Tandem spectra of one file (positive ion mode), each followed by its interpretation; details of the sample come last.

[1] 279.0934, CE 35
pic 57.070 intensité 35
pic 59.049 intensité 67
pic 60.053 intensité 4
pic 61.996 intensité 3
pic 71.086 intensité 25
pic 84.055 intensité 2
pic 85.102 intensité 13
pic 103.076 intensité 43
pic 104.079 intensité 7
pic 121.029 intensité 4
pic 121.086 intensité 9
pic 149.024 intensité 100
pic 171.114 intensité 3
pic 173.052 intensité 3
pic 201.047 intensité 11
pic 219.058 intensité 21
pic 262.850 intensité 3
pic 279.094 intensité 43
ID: Tentative composition C18H16OP+. The spectrum may be mixed. RT = 7.6 min

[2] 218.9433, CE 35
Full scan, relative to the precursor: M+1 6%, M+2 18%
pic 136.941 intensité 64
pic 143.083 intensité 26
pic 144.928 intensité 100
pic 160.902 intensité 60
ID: Likely inorganic or metal-containing ion. Estimated probability 0.80. RT = 7.6 min

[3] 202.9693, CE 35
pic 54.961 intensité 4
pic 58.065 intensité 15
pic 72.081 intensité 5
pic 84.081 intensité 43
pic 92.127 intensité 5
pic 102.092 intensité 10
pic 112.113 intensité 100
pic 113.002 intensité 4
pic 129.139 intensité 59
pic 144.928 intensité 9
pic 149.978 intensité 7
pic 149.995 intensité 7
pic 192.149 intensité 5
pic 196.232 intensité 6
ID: Reads as salt cluster ion (C4H6O4Na2K+). This scan alone may not settle the call. Estimated probability 0.93. The spectrum may be mixed. RT = 7.6 min

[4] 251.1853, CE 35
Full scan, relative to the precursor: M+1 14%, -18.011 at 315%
pic 57.034 intensité 19 (C3H5O+)
pic 59.050 intensité 100 (C3H7O+)
pic 91.922 intensité 5
pic 93.990 intensité 6
pic 117.091 intensité 9 (C6H13O2+)
pic 144.928 intensité 8
pic 176.875 intensité 11
pic 183.139 intensité 6 (C11H19O2+)
pic 219.985 intensité 6
ID: [M+H]+ of C12H26O5; best candidate, uncertain: Tetrapropylene glycol, CC(O)COC(C)COC(C)COC(C)CO. Class: Organooxygen compounds. Estimated probability 0.52. RT = 7.7 min.
Structure candidates for C12H26O5 [M+H]+, most likely first: 0.52 Tetrapropylene glycol, CC(O)COC(C)COC(C)COC(C)CO; 0.06 CC(O)COC(C)COCC(C)OCC(C)O; 0.05 1-[2-[2-(2-hydroxypropoxy)propoxy]propoxy]propan-2-ol, CC(O)COCC(C)OCC(C)OCC(C)O; 0.05 CC(O)COCC(C)OC(C)COCC(C)O; 0.05 3-[3-[3-(3-hydroxypropoxy)propoxy]propoxy]propan-1-ol, OCCCOCCCOCCCOCCCO; 0.27 none of these

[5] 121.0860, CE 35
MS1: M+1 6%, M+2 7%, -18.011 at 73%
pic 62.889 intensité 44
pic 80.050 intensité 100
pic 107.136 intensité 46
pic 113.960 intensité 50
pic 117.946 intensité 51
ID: Tentative composition C5H13O3+. Some main peaks are unassigned, so the spectrum may be mixed. RT = 7.7 min

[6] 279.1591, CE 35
pic 57.070 intensité 23 (C4H9+)
pic 59.050 intensité 41 (C3H7O+)
pic 60.053 intensité 4
pic 61.969 intensité 2
pic 67.037 intensité 3
pic 71.086 intensité 12 (C5H11+)
pic 72.089 intensité 3
pic 85.101 intensité 7 (C6H13+)
pic 89.913 intensité 2
pic 103.076 intensité 27 (C5H11O2+)
pic 104.079 intensité 9
pic 121.086 intensité 4 (C5H13O3+)
pic 149.024 intensité 100 (C8H5O3+)
pic 160.901 intensité 3
pic 201.047 intensité 6
pic 205.841 intensité 3
pic 219.058 intensité 17
pic 228.236 intensité 3
ID: Ion C16H23O4+, likely [M+H]+ of C16H22O4; structure open. Class: Benzene and substituted derivatives. Estimated probability 0.84. The spectrum may be mixed. RT = 7.7 min.
Structure candidates for C16H22O4 [M+H]+, most likely first: 0.16 Octyl hydrogen phthalate, CCCCCCCCOC(=O)c1ccccc1C(=O)O; 0.05 Diisobutyl phthalate, CC(C)COC(=O)c1ccccc1C(=O)OCC(C)C; 0.04 Dibutyl phthalate, CCCCOC(=O)c1ccccc1C(=O)OCCCC; 0.75 none of these

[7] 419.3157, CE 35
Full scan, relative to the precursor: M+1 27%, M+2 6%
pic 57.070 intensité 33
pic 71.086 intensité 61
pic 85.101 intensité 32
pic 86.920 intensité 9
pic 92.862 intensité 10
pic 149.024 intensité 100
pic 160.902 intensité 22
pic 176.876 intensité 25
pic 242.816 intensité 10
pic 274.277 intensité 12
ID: Ranked ion formulas (unconfirmed): C26H43O4+, score 0.76. Top candidate: [M+H]+ of C26H42O4. Assuming C26H43O4+: fragments: 149.024 C8H5O3+, 85.101 C6H13+, 71.086 C5H11+, 57.070 C4H9+. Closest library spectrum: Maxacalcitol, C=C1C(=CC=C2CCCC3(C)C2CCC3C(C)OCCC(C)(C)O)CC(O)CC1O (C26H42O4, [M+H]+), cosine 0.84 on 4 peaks; too weak to name it. RT = 7.7 min

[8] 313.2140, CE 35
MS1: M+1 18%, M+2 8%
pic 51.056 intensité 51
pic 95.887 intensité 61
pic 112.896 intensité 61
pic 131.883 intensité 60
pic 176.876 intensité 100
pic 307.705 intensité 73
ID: The ion is C16H34KO3+. This ion alone may not settle the call. Some main peaks are unassigned, so the spectrum may be mixed. RT = 7.7 min

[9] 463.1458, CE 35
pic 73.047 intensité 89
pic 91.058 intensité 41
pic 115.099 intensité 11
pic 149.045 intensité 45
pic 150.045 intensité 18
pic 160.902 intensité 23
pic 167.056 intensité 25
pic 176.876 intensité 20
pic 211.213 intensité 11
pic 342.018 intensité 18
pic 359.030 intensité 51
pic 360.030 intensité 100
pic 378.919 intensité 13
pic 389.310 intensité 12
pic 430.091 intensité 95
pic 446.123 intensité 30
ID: Likely siloxane background ion. Estimated probability 0.95. RT = 7.7 min

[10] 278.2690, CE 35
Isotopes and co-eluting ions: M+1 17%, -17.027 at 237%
pic 57.070 intensité 40 (C4H9+)
pic 59.050 intensité 100 (C3H7O+)
pic 71.086 intensité 31 (C5H11+)
pic 85.102 intensité 28 (C6H13+)
pic 103.076 intensité 78 (C5H11O2+)
pic 114.953 intensité 2
pic 121.086 intensité 14 (C5H13O3+)
pic 149.024 intensité 7
pic 160.902 intensité 3
pic 162.900 intensité 2
pic 167.947 intensité 2
pic 201.047 intensité 3
pic 219.058 intensité 5
ID: Tentatively 1-[2-(2-methoxyethoxy)ethoxy]decane, CCCCCCCCCCOCCOCCOC or a related isomer (C15H32O3, [M+NH4]+). Class: Organooxygen compounds. Estimated probability 0.52. RT = 7.7 min.
Structure candidates for C15H32O3 [M+NH4]+, most likely first: 0.52 1-[2-(2-methoxyethoxy)ethoxy]decane, CCCCCCCCCCOCCOCCOC; 0.04 2-(1-decoxypropan-2-yloxy)ethanol, CCCCCCCCCCOCC(C)OCCO; 0.44 none of these

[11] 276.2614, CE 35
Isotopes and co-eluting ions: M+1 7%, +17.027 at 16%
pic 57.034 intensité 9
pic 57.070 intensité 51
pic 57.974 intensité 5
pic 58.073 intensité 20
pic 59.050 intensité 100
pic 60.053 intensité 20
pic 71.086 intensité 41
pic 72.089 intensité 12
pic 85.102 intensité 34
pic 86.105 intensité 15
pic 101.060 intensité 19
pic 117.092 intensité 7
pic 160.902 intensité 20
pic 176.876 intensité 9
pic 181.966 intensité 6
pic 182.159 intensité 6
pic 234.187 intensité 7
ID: Ion C16H35O3+, likely [M+H]+ of C16H34O3; structure open. The selected precursor is its M+1 isotope peak. Estimated probability 0.92. RT = 7.7 min

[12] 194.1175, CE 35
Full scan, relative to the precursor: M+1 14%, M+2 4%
pic 58.065 intensité 27 (C3H8N+)
pic 59.049 intensité 30 (C3H7O+)
pic 62.896 intensité 9
pic 72.002 intensité 10
pic 107.049 intensité 39 (C7H7O+)
pic 127.137 intensité 10
pic 135.045 intensité 100 (C8H7O2+)
pic 162.906 intensité 10
pic 194.118 intensité 58 (C11H16NO2+ precursor)
ID: Tentatively (4-carboxyphenyl)methyl-trimethylazanium, C[N+](C)(C)Cc1ccc(C(=O)O)cc1 or a related isomer (C11H16NO2, [M]+). Estimated probability 0.51. RT = 7.7 min.
Structure candidates for C11H16NO2 [M]+, most likely first: 0.33 (4-carboxyphenyl)methyl-trimethylazanium, C[N+](C)(C)Cc1ccc(C(=O)O)cc1; 0.06 (3-carboxyphenyl)methyl-trimethylazanium, C[N+](C)(C)Cc1cccc(C(=O)O)c1; 0.61 none of these

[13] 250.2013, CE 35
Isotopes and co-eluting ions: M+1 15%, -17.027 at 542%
pic 57.034 intensité 100 (C3H5O+)
pic 59.050 intensité 28 (C3H7O+)
pic 62.910 intensité 4
pic 66.086 intensité 4
pic 67.990 intensité 4
pic 94.930 intensité 6
pic 99.081 intensité 7 (C6H11O+)
pic 115.076 intensité 10 (C6H11O2+)
pic 115.158 intensité 6
pic 157.123 intensité 13 (C9H17O2+)
pic 176.876 intensité 14
ID: Tentative composition C12H28NO4+. Estimated probability 0.67. RT = 7.7 min.
Structure candidates for C12H24O4 [M+NH4]+, most likely first: 0.31 C=CCOCC(C)OCC(C)OCC(C)O; 0.05 2-[2-(2-prop-2-enoxypropoxy)propoxy]propan-1-ol, C=CCOC(C)COC(C)COC(C)CO; 0.64 none of these

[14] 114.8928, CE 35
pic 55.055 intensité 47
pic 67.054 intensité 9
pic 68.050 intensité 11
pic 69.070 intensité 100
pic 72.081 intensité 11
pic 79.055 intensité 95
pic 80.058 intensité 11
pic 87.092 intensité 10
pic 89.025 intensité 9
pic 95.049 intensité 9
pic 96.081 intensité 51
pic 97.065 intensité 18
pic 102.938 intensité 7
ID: Formula: undetermined. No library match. The spectrum may be mixed. RT = 7.7 min

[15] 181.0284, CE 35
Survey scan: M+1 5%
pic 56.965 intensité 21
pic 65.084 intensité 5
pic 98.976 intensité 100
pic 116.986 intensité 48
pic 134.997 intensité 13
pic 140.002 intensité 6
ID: Likely inorganic or metal-containing ion. Estimated probability 0.80. RT = 7.7 min

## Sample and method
Organism: Vibrio cholerae
Mass spectrometer: Thermo Fusion Orbitrap
Method: hilic pos
Strain: N16961 background
Material: bacterial cells
Project: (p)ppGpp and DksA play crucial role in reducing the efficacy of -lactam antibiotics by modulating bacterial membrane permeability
